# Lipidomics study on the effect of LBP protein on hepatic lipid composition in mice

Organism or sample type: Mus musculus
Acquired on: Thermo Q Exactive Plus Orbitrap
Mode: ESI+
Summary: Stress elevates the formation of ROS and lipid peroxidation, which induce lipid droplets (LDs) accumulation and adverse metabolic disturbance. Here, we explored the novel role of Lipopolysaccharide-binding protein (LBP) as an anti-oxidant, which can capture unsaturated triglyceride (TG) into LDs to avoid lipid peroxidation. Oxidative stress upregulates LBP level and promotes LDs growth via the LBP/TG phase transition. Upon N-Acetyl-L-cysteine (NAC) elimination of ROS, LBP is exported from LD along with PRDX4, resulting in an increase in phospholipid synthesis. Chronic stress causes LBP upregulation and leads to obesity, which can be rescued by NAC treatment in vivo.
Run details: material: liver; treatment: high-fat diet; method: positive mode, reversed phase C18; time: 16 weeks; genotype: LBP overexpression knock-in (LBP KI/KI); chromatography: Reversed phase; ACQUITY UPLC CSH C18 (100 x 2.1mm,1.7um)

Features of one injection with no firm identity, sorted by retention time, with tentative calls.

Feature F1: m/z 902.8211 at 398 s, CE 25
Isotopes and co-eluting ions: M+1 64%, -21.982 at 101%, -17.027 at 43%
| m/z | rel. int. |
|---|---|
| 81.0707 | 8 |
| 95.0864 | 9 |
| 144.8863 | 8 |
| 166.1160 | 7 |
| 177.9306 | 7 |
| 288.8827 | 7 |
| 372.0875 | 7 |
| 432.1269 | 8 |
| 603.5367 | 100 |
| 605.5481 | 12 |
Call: Composition C57H108NO6+; not identified further. This scan alone may not settle the call.

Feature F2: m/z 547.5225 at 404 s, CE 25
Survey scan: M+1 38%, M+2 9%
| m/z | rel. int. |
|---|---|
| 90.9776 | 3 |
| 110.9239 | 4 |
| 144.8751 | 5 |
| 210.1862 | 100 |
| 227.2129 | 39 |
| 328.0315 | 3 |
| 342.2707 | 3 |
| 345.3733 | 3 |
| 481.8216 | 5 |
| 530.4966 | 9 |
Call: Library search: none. Ranked ion formulas (unconfirmed): C35H67N2O2+, score 0.95. Assuming C35H67N2O2+: fragments: 530.4966 C35H64NO2+, 227.2129 C13H27N2O+, 210.1862 C13H24NO+.

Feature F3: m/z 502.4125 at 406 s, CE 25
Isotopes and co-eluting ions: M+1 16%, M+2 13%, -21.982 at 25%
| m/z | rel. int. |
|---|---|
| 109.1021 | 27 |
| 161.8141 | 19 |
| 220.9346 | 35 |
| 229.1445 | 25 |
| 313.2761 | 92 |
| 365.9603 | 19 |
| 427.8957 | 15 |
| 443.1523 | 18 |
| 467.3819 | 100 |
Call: Composition C28H56NO6+; not identified further. This scan alone may not settle the call.

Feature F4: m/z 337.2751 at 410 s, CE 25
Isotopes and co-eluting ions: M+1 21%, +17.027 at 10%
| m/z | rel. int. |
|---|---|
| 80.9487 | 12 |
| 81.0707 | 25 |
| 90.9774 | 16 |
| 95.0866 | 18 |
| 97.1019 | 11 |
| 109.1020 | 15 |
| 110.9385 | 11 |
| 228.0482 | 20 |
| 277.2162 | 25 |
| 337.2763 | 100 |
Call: Composition C21H37O3+; not identified further. Confidence 1.00.
Peaks:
- 81.0707 = C6H9+
- 95.0866 = C7H11+
- 97.1019 = C7H13+
- 109.1020 = C8H13+
- 337.2763 = C21H37O3+ (precursor)

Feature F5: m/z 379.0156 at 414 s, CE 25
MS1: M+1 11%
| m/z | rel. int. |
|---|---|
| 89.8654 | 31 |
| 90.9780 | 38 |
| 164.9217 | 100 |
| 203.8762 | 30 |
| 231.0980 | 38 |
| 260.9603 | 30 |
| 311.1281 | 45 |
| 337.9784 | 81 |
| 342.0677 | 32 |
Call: Likely inorganic or metal-containing ion. Confidence 0.65.

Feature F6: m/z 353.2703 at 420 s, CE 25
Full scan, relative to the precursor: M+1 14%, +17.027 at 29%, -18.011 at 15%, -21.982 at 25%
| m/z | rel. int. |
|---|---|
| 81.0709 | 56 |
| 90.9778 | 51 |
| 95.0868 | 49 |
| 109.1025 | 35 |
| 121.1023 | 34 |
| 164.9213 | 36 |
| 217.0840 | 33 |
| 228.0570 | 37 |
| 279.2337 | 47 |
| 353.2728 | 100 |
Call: Likely formula C21H36O4 ([M+H]+, ion C21H37O4+). Confidence 0.75.
Peaks:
- 81.0709 = C6H9+
- 95.0868 = C7H11+
- 109.1025 = C8H13+
- 121.1023 = C9H13+
- 279.2337 = C18H31O2+ loss of C3H6O2
- 353.2728 = C21H37O4+ (precursor)

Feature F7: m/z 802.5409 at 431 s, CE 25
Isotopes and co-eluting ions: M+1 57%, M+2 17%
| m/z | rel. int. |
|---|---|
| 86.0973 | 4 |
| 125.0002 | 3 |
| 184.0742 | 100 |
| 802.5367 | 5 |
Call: Likely formula C46H76NO8P ([M+H]+, ion C46H77NO8P+). Confidence 0.85.
Peaks:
- 184.0742 = C5H15NO4P+
- 802.5367 = C46H77NO8P+ (precursor)

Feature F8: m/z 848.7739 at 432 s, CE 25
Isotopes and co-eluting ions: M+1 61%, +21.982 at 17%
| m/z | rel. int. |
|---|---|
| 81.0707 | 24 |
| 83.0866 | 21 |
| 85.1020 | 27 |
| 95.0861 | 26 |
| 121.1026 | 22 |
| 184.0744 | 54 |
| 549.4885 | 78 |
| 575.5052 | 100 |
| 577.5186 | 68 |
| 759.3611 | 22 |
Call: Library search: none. Formula: undetermined. By mass alone: 121.1026 C9H13+, 95.0861 C7H11+, 85.1020 C6H13+, 83.0866 C6H11+, 81.0707 C6H9+.

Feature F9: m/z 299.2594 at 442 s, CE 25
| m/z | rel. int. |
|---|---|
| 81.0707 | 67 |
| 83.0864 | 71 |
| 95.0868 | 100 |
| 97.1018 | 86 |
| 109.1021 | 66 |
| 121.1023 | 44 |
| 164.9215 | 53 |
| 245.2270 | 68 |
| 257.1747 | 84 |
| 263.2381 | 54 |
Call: Likely formula C18H34O3 ([M+H]+, ion C18H35O3+). Confidence 0.77. The spectrum may be mixed.
Candidates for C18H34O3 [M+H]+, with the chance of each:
- FA 18:1+1O, CCCCCCCCC1OC1CCCCCCCC(=O)O 0.22
- 10-Oxooctadecanoic acid, CCCCCCCCC(=O)CCCCCCCCC(=O)O 0.05
- 12-Oxooctadecanoic acid, CCCCCCC(=O)CCCCCCCCCCC(=O)O 0.04
- other 0.69
Peaks:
- 81.0707 = C6H9+
- 83.0864 = C6H11+
- 95.0868 = C7H11+
- 97.1018 = C7H13+
- 109.1021 = C8H13+
- 121.1023 = C9H13+
- 263.2381 = C18H31O+ loss of 2 H2O

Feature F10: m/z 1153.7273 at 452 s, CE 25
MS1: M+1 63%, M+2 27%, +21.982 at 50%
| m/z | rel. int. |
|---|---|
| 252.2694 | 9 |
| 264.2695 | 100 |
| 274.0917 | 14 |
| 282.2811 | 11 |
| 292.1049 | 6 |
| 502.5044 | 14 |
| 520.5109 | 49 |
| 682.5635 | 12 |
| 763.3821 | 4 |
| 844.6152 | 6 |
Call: Composition C57H105N2O21+; not identified further.

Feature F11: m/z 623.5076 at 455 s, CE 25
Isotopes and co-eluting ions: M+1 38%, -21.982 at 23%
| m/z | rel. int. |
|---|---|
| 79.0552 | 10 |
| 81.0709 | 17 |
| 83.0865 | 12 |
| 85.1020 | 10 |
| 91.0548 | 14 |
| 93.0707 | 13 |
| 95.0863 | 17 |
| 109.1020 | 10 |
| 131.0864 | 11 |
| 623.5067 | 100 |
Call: Likely formula C41H68O5 ([M+H-H2O]+, ion C41H67O4+). Confidence 0.87.
Peaks:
- 79.0552 = C6H7+
- 81.0709 = C6H9+
- 83.0865 = C6H11+
- 85.1020 = C6H13+
- 91.0548 = C7H7+
- 93.0707 = C7H9+
- 95.0863 = C7H11+
- 109.1020 = C8H13+
- 131.0864 = C10H11+
- 623.5067 = C41H67O4+ (precursor)

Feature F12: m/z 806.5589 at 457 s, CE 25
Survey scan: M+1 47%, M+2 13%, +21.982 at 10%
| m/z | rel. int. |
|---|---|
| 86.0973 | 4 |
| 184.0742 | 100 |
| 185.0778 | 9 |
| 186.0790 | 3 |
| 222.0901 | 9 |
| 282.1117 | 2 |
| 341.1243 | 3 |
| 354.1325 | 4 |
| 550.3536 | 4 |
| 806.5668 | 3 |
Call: Likely formula C42H80NO11P ([M+H]+, ion C42H81NO11P+). Class: Glycerophospholipids. Confidence 0.75.
Peaks:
- 184.0742 = C5H15NO4P+
- 222.0901 = C8H17NO4P+
- 550.3536 = C27H53NO8P+
- 806.5668 = C42H81NO11P+ (precursor)

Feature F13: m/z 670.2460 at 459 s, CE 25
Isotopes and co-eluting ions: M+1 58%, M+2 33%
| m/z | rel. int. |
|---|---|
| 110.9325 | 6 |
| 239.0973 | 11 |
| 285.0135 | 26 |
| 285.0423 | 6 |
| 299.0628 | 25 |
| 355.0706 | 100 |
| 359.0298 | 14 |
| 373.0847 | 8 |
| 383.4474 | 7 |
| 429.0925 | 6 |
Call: Likely siloxane background ion. Confidence 0.95.

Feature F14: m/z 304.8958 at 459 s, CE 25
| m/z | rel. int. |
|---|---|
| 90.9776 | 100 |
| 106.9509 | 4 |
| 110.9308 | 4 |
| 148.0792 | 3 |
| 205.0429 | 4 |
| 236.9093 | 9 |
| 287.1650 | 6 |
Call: Likely inorganic or metal-containing ion. This scan alone may not settle the call. Confidence 0.78.

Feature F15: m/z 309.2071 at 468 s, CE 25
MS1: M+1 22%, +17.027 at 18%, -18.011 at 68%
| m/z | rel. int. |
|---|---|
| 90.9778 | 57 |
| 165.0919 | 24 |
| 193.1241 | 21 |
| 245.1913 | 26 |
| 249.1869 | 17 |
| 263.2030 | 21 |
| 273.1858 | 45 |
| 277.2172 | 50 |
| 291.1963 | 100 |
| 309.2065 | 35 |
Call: Composition C18H29O4+; not identified further.

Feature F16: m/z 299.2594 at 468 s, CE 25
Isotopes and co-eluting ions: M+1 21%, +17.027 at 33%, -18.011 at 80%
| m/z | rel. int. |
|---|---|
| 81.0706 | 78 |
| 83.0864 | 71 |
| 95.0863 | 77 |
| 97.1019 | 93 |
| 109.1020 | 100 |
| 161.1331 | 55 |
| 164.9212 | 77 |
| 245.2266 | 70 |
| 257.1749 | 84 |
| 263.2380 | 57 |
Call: Likely formula C18H34O3 ([M+H]+, ion C18H35O3+). Confidence 0.75.
Candidates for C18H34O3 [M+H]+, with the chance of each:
- FA 18:1+1O, CCCCCCCCC1OC1CCCCCCCC(=O)O 0.11
- 10-Oxooctadecanoic acid, CCCCCCCCC(=O)CCCCCCCCC(=O)O 0.05
- 12-Oxooctadecanoic acid, CCCCCCC(=O)CCCCCCCCCCC(=O)O 0.04
- other 0.80
Peaks:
- 81.0706 = C6H9+
- 83.0864 = C6H11+
- 95.0863 = C7H11+
- 97.1019 = C7H13+
- 109.1020 = C8H13+
- 161.1331 = C12H17+

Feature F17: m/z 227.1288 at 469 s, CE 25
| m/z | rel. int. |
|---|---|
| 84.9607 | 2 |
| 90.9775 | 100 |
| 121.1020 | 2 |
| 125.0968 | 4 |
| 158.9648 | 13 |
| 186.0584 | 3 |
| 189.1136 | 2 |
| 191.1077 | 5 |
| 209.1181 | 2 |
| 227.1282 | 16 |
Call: Best ion formula, uncertain: C12H19O4+. Much of the strong signal is not assigned to this ion. The spectrum may be mixed.

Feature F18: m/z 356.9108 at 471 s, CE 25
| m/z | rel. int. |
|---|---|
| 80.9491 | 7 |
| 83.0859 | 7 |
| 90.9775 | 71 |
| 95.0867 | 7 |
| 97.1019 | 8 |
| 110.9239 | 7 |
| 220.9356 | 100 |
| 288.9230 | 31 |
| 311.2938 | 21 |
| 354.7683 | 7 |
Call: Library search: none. Formula: undetermined. By mass alone: 97.1019 C7H13+, 95.0867 C7H11+, 83.0859 C6H11+.

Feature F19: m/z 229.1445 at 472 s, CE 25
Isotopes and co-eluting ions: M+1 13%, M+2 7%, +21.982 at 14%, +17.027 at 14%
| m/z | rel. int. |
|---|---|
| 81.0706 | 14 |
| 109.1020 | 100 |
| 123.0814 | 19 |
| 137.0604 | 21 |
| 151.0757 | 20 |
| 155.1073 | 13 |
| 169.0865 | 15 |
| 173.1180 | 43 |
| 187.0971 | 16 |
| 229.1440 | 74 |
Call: Likely formula C12H20O4 ([M+H]+, ion C12H21O4+). Confidence 0.76.
Peaks:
- 81.0706 = C6H9+
- 109.1020 = C8H13+
- 123.0814 = C8H11O+
- 151.0757 = C9H11O2+ loss of C3H10O2
- 155.1073 = C9H15O2+ loss of C3H6O2
- 169.0865 = C9H13O3+ loss of C3H8O
- 173.1180 = C9H17O3+ loss of C3H4O
- 187.0971 = C9H15O4+ loss of C3H6
- 229.1440 = C12H21O4+ (precursor)

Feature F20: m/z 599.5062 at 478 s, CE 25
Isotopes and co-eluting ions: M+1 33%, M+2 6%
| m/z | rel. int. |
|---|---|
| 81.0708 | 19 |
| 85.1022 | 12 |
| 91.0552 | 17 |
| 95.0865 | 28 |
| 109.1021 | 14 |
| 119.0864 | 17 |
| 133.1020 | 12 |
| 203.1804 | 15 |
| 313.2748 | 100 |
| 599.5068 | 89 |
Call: Best ion formula, uncertain: C39H67O4+. Confidence 0.84.
Peaks:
- 81.0708 = C6H9+
- 85.1022 = C6H13+
- 91.0552 = C7H7+
- 95.0865 = C7H11+
- 109.1021 = C8H13+
- 119.0864 = C9H11+
- 133.1020 = C10H13+
- 203.1804 = C15H23+
- 599.5068 = C39H67O4+ (precursor)

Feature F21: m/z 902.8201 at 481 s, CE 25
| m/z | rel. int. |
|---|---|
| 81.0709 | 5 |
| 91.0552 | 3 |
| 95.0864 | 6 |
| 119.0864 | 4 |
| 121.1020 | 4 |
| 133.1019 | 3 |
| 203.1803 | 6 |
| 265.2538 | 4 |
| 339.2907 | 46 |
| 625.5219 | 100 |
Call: Best ion formula, uncertain: C57H108NO6+. The spectrum may be mixed.

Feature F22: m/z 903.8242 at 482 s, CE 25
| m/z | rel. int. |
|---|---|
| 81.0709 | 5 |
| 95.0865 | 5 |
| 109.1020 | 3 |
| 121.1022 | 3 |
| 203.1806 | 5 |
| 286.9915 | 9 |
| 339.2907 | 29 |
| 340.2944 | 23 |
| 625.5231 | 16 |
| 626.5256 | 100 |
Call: Composition C57H108NO6+; not identified further. What was isolated is the M+1 isotope of that ion. The spectrum may be mixed.

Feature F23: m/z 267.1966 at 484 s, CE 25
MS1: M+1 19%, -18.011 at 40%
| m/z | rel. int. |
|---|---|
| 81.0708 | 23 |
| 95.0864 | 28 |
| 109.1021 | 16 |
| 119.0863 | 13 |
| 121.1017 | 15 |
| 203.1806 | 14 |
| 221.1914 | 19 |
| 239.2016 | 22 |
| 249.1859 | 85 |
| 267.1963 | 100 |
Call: Composition C16H27O3+; not identified further. Confidence 1.00.
Peaks:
- 81.0708 = C6H9+
- 95.0864 = C7H11+
- 109.1021 = C8H13+
- 119.0863 = C9H11+
- 121.1017 = C9H13+
- 203.1806 = C15H23+ loss of CH2O2 + H2O
- 221.1914 = C15H25O+ loss of CH2O2
- 267.1963 = C16H27O3+ (precursor)

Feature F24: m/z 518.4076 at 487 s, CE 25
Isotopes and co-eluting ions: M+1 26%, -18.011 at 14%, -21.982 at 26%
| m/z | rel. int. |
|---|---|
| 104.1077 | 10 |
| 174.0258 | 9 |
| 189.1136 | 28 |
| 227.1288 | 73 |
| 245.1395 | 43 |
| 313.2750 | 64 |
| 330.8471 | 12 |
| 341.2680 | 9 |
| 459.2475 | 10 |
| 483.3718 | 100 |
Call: Best ion formula, uncertain: C28H56NO7+.
Peaks:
- 189.1136 = C9H17O4+
- 227.1288 = C12H19O4+
- 245.1395 = C12H21O5+
- 483.3718 = C28H51O6+ loss of H2O + NH3

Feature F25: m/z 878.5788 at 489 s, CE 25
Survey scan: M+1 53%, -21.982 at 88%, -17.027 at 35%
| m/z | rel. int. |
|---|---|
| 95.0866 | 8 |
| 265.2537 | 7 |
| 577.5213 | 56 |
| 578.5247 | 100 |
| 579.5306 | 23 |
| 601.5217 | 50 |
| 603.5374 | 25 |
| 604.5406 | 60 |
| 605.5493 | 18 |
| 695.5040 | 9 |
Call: Tentatively the lipid PI 36:3 (C45H81O13P, [M+NH4]+). Confidence 0.55.
Peaks:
- 95.0866 = C7H11+
- 601.5217 = C39H69O4+
- 603.5374 = C39H71O4+
- 695.5040 = C40H72O7P+

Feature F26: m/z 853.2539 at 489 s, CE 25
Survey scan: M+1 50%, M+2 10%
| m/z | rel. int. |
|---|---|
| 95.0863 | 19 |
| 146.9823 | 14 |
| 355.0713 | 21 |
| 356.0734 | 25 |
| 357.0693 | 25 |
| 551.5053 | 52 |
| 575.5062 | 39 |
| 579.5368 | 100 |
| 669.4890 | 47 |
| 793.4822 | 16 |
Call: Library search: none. Formula: undetermined. By mass alone: 95.0863 C7H11+.

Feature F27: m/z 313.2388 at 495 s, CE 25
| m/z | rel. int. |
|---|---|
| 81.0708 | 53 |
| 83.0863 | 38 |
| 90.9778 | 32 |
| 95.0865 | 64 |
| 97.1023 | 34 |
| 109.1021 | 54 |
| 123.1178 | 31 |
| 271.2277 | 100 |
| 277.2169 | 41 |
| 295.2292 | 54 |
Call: Composition C18H33O4+; not identified further. Confidence 0.98. The spectrum may be mixed.
Peaks:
- 81.0708 = C6H9+
- 83.0863 = C6H11+
- 95.0865 = C7H11+
- 97.1023 = C7H13+
- 109.1021 = C8H13+
- 123.1178 = C9H15+
- 295.2292 = C18H31O3+ loss of H2O

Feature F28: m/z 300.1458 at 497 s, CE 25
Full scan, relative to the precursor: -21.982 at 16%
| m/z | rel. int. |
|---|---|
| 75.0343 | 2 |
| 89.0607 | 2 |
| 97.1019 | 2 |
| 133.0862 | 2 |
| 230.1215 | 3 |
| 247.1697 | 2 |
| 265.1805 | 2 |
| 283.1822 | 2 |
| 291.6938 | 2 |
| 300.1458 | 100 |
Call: Best ion formula, uncertain: C14H22NO6+. This spectrum alone may not be enough to confirm it.

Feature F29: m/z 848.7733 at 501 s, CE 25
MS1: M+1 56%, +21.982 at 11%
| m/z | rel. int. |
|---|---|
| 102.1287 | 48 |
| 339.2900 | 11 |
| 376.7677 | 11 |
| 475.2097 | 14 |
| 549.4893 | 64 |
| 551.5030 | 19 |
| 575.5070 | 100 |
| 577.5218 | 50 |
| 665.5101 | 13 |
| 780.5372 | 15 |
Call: Composition C53H102NO6+; not identified further. This scan alone may not settle the call. Confidence 0.98.
Peaks:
- 575.5070 = C37H67O4+
- 577.5218 = C37H69O4+

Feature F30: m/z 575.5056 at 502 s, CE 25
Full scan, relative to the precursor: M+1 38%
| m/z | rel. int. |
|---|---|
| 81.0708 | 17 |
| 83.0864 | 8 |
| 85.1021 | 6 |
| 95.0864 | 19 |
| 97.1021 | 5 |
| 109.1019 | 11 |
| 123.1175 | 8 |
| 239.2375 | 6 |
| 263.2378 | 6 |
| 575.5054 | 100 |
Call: Best ion formula, uncertain: C37H67O4+. This spectrum alone may not be enough to confirm it. Confidence 0.79.
Peaks:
- 81.0708 = C6H9+
- 83.0864 = C6H11+
- 85.1021 = C6H13+
- 95.0864 = C7H11+
- 97.1021 = C7H13+
- 109.1019 = C8H13+
- 123.1175 = C9H15+
- 575.5054 = C37H67O4+ (precursor)
